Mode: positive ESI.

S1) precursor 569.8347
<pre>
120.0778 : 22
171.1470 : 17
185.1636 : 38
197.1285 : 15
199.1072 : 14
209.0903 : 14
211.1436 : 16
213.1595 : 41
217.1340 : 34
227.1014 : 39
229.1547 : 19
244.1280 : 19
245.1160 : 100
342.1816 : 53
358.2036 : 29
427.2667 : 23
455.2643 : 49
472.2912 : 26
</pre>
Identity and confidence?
No confident match or formula. tR 5.2 min.

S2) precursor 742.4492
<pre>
127.0853 : 16 "C6H11N2O+"
155.0808 : 37 "C7H11N2O2+"
183.1480 : 78 "C10H19N2O+"
211.1441 : 93 "C11H19N2O2+"
231.1698 : 29 "C11H23N2O3+"
245.1277 : 16 "C14H17N2O2+"
284.1402 : 19
302.1485 : 24 "C16H20N3O3+"
324.2286 : 47
399.2035 : 38
441.3070 : 100
442.3123 : 23
484.2909 : 29
512.2856 : 37 "C27H38N5O5+"
597.3778 : 19
625.3708 : 47
626.3766 : 16
742.4471 : 72 "C38H60N7O8+ (precursor)"
</pre>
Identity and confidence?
Tentatively CCC(C)C(NC(=O)C(NC(=O)C1CCCN1C(=O)C(Cc1ccccc1)NC(=O)C1CCCN1C(=O)CN)C(C)CC)C(=O)NC(C(=O)O)C(C)C or a related isomer (C38H59N7O8, [M+H]+). Class: Polypeptides. tR 5.2 min.
Ranked candidates for C38H59N7O8 [M+H]+: 0.42 CCC(C)C(NC(=O)C(NC(=O)C1CCCN1C(=O)C(Cc1ccccc1)NC(=O)C1CCCN1C(=O)CN)C(C)CC)C(=O)NC(C(=O)O)C(C)C | 0.12 CCC(C)C(NC(=O)C1CCCN1C(=O)C(Cc1ccccc1)NC(=O)C1CCCN1C(=O)CN)C(=O)NC(CC(C)C)C(=O)NC(C(=O)O)C(C)C | 0.46 something else

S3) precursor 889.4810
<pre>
155.0808 : 3
217.1334 : 9 "C13H17N2O+"
229.1544 : 25 "C11H21N2O3+"
230.1575 : 3
235.1439 : 3
245.1283 : 9
263.1392 : 8 "C14H19N2O3+"
286.1764 : 10
360.1920 : 7
383.2287 : 100
384.2315 : 20
399.2020 : 6
507.2598 : 3
530.2967 : 5
627.3489 : 40
628.3518 : 14
790.4132 : 3
889.4800 : 33 "C46H65N8O10+ (precursor)"
</pre>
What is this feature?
Tentatively CCC(C)C(NC(=O)C1CCCN1C(=O)CNC(=O)C1CCCN1C(=O)C(Cc1ccccc1)NC(=O)C1CCCN1C(=O)C(Cc1ccc(O)cc1)NC(=O)C(N)C(C)C)C(=O)O or a related isomer (C46H64N8O10, [M+H]+). Class: Carboxylic acids and derivatives. tR 4.9 min.
Ranked candidates for C46H64N8O10 [M+H]+: 0.38 CCC(C)C(NC(=O)C1CCCN1C(=O)CNC(=O)C1CCCN1C(=O)C(Cc1ccccc1)NC(=O)C1CCCN1C(=O)C(Cc1ccc(O)cc1)NC(=O)C(N)C(C)C)C(=O)O | 0.62 something else

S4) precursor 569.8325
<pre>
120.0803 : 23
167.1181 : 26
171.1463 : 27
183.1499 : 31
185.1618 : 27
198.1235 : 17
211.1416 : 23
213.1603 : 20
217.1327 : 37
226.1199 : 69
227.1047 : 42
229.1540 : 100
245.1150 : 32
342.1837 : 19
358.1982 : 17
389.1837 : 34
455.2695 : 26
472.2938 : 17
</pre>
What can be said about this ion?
Fragments with one fitting formula: 167.1181 C9H15N2O+, 120.0803 C8H10N+. Commonly read as 120.0803 (phenylalanine immonium), though other structures fit. tR 5.3 min.

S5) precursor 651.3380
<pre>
167.0803 : 7 "C8H11N2O2+"
184.1061 : 10 "C8H14N3O2+"
195.0748 : 4
211.1436 : 5 "C11H19N2O2+"
212.1026 : 39 "C9H14N3O3+"
213.1054 : 4
229.1543 : 100 "C11H21N2O3+"
230.1125 : 8 "C9H16N3O4+"
230.1583 : 11
244.1321 : 4 "C15H18NO2+"
264.1347 : 5
309.1467 : 13
326.1718 : 5
341.1462 : 4
343.1967 : 5
423.2246 : 4
440.2492 : 16
441.2524 : 5
</pre>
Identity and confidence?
Likely formula C30H46N6O10 ([M+H]+, ion C30H47N6O10+). A better scan would help confirm this. tR 4.8 min.

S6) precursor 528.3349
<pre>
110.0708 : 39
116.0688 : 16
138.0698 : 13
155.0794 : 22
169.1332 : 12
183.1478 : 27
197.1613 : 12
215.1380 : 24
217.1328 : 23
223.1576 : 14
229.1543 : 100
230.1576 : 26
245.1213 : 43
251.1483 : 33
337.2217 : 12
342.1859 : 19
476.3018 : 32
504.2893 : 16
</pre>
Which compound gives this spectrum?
Fragments with one fitting formula: 116.0688 C5H10NO2+. tR 5.2 min.

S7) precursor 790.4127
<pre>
120.0793 : 11 "C8H10N+"
136.0736 : 8
155.0809 : 8 "C7H11N2O2+"
217.1334 : 14 "C13H17N2O+"
229.1542 : 66 "C11H21N2O3+"
230.1135 : 8
233.1278 : 14 "C13H17N2O2+"
244.1301 : 8
245.1294 : 11
261.1248 : 19
286.1761 : 26
365.2159 : 8
383.2293 : 99
384.2312 : 18
408.1913 : 12
530.2930 : 10
562.2653 : 8 "C30H36N5O6+"
790.4128 : 100 "C41H56N7O9+ (precursor)"
</pre>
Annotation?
[M+H]+ of C41H55N7O9; probably CCC(C)C(NC(=O)C1CCCN1C(=O)CNC(=O)C1CCCN1C(=O)C(Cc1ccccc1)NC(=O)C1CCCN1C(=O)C(N)Cc1ccc(O)cc1)C(=O)O or a near isomer. tR 4.8 min.
Ranked candidates for C41H55N7O9 [M+H]+: 0.71 CCC(C)C(NC(=O)C1CCCN1C(=O)CNC(=O)C1CCCN1C(=O)C(Cc1ccccc1)NC(=O)C1CCCN1C(=O)C(N)Cc1ccc(O)cc1)C(=O)O | 0.29 something else

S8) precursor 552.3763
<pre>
86.0959 : 5 "C5H12N+"
136.0761 : 10 "C8H10NO+"
155.0812 : 6 "C7H11N2O2+"
183.1480 : 40 "C10H19N2O+"
184.1508 : 7
211.1439 : 43 "C11H19N2O2+"
217.1312 : 7
229.1550 : 100 "C11H21N2O3+"
230.1096 : 6
230.1558 : 9
231.0974 : 21 "C9H15N2O5+"
235.1428 : 7 "C13H19N2O2+"
245.1271 : 8 "C14H17N2O2+"
324.2260 : 6 "C17H30N3O3+"
337.2221 : 11 "C17H29N4O3+"
342.2436 : 5 "C22H32NO2+"
365.2177 : 5 "C18H29N4O4+"
552.3778 : 11 "C28H50N5O6+ (precursor)"
</pre>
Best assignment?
Likely formula C28H49N5O6 ([M+H]+, ion C28H50N5O6+). tR 4.8 min.
Ranked candidates for C28H49N5O6 [M+H]+: 0.11 CC(C)CC(N)C(=O)N1CCCC1C(=O)NC(CC(C)C)C(=O)N1CCCC1C(=O)NC(CC(C)C)C(=O)O | 0.04 CCC(C)C(N)C(=O)N1CCCC1C(=O)NC(C(=O)N1CCCC1C(=O)NC(C(=O)O)C(C)CC)C(C)CC (in silico) | 0.85 something else

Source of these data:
Species: Staphylococcus aureus
Mass spectrometer: impact
Study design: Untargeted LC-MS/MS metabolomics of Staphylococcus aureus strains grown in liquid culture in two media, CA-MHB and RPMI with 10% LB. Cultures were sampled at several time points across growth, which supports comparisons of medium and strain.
Method: positive polarity, MS2
Strain: D712
Time: 1.50 h
Medium: CA-MHB
Title: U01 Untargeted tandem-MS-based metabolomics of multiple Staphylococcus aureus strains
